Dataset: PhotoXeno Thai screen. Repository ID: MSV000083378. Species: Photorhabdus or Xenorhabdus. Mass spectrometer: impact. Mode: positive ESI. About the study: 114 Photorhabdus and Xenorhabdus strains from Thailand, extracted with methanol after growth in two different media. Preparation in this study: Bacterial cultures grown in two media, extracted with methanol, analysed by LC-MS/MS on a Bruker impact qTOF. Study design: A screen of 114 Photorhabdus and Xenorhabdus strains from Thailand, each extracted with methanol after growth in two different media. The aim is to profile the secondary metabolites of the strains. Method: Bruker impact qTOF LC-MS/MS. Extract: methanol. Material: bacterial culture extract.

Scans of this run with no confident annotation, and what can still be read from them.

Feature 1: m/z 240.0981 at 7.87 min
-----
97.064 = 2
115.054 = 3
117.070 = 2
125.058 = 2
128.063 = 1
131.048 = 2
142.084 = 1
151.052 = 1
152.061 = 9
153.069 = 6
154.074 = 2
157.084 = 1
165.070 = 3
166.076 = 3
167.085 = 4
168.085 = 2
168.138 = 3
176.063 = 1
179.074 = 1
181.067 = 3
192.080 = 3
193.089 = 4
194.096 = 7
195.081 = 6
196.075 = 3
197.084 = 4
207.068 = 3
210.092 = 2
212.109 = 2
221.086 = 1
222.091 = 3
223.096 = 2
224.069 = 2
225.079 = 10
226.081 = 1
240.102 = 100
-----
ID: Main product ions: 195.081 C14H11O+, 194.096 C14H12N+, 153.069 C12H9+. Ion formula probably C15H14NO2+.

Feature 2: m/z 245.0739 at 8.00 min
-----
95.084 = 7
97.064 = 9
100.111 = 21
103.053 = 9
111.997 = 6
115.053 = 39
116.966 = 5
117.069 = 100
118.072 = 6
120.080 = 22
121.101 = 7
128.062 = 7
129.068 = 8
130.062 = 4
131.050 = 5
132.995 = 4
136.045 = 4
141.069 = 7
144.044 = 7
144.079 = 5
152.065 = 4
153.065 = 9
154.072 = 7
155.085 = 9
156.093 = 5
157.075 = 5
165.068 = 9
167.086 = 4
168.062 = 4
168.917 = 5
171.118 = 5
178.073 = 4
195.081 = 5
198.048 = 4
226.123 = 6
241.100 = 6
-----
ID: Tentative formulas, best first: C10H11F2N2O3+, score 0.14.

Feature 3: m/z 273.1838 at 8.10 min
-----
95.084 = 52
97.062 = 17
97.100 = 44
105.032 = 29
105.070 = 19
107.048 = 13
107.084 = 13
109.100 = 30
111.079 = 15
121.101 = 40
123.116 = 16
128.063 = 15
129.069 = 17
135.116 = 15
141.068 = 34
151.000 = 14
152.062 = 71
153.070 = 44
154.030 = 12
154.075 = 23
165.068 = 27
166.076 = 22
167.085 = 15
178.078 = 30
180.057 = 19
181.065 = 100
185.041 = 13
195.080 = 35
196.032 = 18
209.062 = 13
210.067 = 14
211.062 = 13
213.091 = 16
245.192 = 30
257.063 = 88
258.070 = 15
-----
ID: Ion formula probably C18H25O2+. Another ion of the same compound would help confirm this. Much of the strong signal is not assigned to this ion.

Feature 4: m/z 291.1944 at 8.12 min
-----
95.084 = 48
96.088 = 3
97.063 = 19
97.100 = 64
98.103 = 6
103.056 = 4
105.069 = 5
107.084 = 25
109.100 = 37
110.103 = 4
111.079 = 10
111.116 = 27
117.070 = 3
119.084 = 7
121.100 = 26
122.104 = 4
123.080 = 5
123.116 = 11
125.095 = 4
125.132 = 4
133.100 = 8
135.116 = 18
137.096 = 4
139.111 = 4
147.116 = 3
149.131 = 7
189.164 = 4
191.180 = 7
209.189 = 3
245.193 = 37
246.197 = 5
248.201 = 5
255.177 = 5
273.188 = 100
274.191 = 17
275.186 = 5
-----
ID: Fragment formulas: 109.100 C8H13+, 97.100 C7H13+, 95.084 C7H11+. Likely formula C18H26O3 ([M+H]+, ion C18H27O3+).

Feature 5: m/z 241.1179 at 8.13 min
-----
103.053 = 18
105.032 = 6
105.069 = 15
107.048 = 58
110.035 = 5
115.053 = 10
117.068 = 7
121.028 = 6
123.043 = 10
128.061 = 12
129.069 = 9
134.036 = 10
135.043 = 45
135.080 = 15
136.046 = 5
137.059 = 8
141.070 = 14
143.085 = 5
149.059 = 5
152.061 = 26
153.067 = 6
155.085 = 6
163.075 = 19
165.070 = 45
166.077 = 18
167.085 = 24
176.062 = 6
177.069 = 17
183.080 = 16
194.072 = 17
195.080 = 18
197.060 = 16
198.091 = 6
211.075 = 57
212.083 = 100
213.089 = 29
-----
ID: Ion formula probably C16H17O2+. May be an in-source fragment.

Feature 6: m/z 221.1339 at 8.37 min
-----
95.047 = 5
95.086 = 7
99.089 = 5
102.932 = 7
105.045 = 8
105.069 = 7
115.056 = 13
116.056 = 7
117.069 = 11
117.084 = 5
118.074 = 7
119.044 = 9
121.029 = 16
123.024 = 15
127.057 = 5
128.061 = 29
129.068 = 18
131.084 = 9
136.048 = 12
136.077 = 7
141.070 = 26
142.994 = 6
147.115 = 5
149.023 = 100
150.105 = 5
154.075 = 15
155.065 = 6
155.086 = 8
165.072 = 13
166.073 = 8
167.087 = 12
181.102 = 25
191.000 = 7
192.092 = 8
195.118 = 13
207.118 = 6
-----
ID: Precursor loses C4H8 to 165.072. Low-mass fragments fit 95.086 C7H11+.

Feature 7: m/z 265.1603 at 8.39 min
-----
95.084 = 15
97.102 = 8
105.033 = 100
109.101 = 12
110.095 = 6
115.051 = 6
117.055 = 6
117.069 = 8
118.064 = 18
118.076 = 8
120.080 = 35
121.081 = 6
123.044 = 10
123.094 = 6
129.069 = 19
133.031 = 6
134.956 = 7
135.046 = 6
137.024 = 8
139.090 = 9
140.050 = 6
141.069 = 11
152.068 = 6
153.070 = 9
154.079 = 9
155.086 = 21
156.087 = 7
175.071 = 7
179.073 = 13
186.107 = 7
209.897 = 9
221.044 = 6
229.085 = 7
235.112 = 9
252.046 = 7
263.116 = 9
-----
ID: Low-mass fragments fit 109.101 C8H13+, 97.102 C7H13+.

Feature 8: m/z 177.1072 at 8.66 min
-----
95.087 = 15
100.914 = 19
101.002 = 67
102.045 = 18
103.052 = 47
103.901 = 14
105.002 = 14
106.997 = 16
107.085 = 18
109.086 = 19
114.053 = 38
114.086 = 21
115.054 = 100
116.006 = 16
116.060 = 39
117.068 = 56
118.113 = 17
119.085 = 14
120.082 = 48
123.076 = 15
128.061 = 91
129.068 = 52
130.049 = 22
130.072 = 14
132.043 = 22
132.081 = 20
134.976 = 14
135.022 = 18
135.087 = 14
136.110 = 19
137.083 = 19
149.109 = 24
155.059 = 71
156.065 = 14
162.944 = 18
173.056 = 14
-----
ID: Precursor loses 3 H2O to 123.076.

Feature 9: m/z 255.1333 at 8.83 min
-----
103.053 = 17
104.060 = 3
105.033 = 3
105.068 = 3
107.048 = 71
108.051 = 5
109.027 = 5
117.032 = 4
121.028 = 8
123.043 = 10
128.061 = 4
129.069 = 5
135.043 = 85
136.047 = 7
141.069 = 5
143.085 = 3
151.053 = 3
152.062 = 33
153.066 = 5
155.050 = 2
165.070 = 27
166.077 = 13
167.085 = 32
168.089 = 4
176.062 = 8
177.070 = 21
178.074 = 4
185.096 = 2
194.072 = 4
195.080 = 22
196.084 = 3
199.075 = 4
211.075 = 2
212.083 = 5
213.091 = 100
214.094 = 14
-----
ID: Tentative formulas, best first: C17H19O2+, score 0.38.

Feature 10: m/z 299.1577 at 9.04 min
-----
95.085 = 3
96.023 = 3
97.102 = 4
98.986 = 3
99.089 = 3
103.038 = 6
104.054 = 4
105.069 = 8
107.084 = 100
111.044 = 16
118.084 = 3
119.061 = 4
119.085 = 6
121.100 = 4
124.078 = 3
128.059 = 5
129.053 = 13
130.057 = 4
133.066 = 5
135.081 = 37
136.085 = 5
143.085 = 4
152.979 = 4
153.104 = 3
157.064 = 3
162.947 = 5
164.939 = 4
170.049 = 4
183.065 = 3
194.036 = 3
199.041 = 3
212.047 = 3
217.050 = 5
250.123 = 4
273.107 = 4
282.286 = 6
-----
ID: Tentative formulas, best first: C14H23N2O5+, score 0.27. Low-mass fragments fit 103.038 C4H7O3+.

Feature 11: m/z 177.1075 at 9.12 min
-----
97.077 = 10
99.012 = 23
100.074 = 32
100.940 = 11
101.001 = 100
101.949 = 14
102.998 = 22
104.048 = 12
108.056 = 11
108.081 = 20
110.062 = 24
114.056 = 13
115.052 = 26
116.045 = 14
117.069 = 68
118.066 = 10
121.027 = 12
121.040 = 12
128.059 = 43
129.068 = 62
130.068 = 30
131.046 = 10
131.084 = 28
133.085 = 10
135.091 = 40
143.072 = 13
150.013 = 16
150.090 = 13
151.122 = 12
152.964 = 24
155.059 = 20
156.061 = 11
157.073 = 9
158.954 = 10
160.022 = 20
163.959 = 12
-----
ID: Unknown.

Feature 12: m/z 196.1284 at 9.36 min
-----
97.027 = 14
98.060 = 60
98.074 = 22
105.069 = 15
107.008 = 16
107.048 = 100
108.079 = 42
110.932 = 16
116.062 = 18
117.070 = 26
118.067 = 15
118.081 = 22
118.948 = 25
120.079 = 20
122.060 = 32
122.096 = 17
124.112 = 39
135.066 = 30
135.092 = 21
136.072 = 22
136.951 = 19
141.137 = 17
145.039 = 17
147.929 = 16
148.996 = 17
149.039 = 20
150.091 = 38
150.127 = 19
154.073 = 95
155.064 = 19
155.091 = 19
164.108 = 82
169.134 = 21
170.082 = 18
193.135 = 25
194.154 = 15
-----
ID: Precursor loses C6H6 to 118.081.

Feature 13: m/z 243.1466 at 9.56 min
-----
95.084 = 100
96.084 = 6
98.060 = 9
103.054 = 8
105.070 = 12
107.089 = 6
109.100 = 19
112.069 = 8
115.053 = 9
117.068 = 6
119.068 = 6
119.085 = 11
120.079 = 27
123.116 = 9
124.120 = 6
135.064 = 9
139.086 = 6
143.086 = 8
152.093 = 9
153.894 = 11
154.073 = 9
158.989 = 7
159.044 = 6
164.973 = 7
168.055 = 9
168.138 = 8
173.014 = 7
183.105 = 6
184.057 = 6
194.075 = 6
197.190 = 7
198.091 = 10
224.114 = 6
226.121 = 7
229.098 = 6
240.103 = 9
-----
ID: Ion formula probably C15H19N2O+. A better scan would help confirm this.

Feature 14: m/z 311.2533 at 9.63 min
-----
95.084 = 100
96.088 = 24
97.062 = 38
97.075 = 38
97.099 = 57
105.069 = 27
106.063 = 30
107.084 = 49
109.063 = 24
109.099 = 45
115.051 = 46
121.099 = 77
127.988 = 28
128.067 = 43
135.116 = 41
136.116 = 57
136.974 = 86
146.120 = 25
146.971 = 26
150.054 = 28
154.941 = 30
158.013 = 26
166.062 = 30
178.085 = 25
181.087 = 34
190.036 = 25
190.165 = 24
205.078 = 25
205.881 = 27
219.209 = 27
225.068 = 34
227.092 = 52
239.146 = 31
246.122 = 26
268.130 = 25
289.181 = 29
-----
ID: Ion formula probably C19H35O3+. A better scan would help confirm this. Much of the strong signal is not assigned to this ion.

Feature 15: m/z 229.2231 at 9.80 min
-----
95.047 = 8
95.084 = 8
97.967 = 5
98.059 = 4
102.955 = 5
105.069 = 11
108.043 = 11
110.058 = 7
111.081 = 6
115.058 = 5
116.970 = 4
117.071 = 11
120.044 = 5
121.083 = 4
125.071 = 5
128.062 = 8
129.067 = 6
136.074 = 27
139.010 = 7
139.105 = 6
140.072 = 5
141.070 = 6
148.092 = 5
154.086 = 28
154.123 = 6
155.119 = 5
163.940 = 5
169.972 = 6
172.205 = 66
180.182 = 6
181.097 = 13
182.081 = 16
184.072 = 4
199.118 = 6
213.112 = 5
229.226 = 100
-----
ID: Ion formula probably C13H29N2O+. A better scan would help confirm this.

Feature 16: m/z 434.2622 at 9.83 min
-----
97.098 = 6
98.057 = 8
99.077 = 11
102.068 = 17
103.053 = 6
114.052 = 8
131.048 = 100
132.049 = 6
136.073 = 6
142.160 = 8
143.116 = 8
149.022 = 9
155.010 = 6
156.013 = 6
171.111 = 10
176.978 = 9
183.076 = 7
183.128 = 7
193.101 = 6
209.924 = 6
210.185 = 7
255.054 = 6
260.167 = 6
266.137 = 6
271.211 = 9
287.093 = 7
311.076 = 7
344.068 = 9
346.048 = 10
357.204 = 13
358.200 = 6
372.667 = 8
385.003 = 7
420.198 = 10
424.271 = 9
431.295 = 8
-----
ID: A weak lead: LPE 16:1, C21H42NO7P, [M+H-H2O]+. Another ion of the same compound would help confirm this.
